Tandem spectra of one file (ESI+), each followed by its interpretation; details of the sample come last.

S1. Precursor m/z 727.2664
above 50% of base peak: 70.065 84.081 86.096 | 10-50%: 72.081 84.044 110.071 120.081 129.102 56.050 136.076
Fragments with one fitting formula: 136.076 C8H10NO+, 129.102 C6H13N2O+, 120.081 C8H10N+, 110.071 C5H8N3+, 86.096 C5H12N+, 84.081 C5H10N+, 84.044 C4H6NO+, 72.081 C4H10N+, 70.065 C4H8N+, 56.050 C3H6N+. Tentative formulas, best first: C31H43N4O16+ 0.12. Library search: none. RT = 2.5 min

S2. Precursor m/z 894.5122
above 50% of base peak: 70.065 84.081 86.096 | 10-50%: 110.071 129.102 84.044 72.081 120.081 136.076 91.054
Fragments with one fitting formula: 136.076 C8H10NO+, 129.102 C6H13N2O+, 120.081 C8H10N+, 110.071 C5H8N3+, 91.054 C7H7+, 86.096 C5H12N+, 84.081 C5H10N+, 84.044 C4H6NO+, 72.081 C4H10N+, 70.065 C4H8N+. No confident formula. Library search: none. RT = 2.5 min

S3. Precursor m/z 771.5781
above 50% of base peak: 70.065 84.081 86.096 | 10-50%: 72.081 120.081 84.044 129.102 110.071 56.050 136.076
Fragments with one fitting formula: 136.076 C8H10NO+, 129.102 C6H13N2O+, 120.081 C8H10N+, 110.071 C5H8N3+, 86.096 C5H12N+, 84.081 C5H10N+, 84.044 C4H6NO+, 72.081 C4H10N+, 70.065 C4H8N+, 56.050 C3H6N+. No confident formula. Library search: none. RT = 2.6 min

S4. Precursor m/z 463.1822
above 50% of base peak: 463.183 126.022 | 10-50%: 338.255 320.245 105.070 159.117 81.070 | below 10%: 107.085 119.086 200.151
Tentatively Diferuloyl putrescine, COc1cc(C=CC(=O)NCCCCNC(=O)C=Cc2ccc(O)c(OC)c2)ccc1O (C24H28N2O6, [M+Na]+). Another ion of the same compound would help confirm this. RT = 2.5 min.
Peak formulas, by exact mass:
463.183: C24H28N2NaO6+ (precursor)
159.117: C12H15+
119.086: C9H11+
107.085: C8H11+
105.070: C8H9+
81.070: C6H9+

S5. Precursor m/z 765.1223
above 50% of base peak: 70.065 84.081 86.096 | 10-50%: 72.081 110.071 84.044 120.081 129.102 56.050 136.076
Fragments with one fitting formula: 136.076 C8H10NO+, 129.102 C6H13N2O+, 120.081 C8H10N+, 110.071 C5H8N3+, 86.096 C5H12N+, 84.081 C5H10N+, 84.044 C4H6NO+, 72.081 C4H10N+, 70.065 C4H8N+, 56.050 C3H6N+. No confident formula. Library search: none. RT = 2.5 min

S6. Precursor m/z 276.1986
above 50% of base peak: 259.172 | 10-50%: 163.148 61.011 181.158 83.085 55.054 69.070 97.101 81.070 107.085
Tentative composition C14H30NO2S+. This scan alone may not settle the call. RT = 2.6 min.
Candidates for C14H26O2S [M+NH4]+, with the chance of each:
CCCCCCCCCC1CC(=O)OCCS1 (in silico) 0.10
not listed 0.90
Peak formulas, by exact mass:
259.172: C14H27O2S+ (loss of NH3)
181.158: C12H21O+ (loss of C2H9NOS)
163.148: C12H19+
107.085: C8H11+
97.101: C7H13+
83.085: C6H11+
81.070: C6H9+
69.070: C5H9+
61.011: C2H5S+
55.054: C4H7+

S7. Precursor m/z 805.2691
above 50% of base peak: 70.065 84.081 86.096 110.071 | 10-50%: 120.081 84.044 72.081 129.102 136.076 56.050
Fragments with one fitting formula: 136.076 C8H10NO+, 129.102 C6H13N2O+, 120.081 C8H10N+, 110.071 C5H8N3+, 86.096 C5H12N+, 84.081 C5H10N+, 84.044 C4H6NO+, 72.081 C4H10N+, 70.065 C4H8N+, 56.050 C3H6N+. No confident formula. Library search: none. RT = 2.5 min

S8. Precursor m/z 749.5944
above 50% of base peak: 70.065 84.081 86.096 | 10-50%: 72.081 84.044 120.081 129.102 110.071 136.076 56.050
Fragments with one fitting formula: 136.076 C8H10NO+, 129.102 C6H13N2O+, 120.081 C8H10N+, 110.071 C5H8N3+, 86.096 C5H12N+, 84.081 C5H10N+, 84.044 C4H6NO+, 72.081 C4H10N+, 70.065 C4H8N+, 56.050 C3H6N+. No confident formula. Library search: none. RT = 2.5 min

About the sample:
Species: Mus musculus
MS platform: Q Exactive
Study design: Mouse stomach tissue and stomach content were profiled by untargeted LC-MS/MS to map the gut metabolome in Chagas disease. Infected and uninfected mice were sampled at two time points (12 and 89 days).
Health: Chagas disease (infected)
Material: stomach tissue
Stomach position: middle
Time: 12 days
Method: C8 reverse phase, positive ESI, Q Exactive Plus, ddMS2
Dataset: Mice GIMap Stomach Positive
Repository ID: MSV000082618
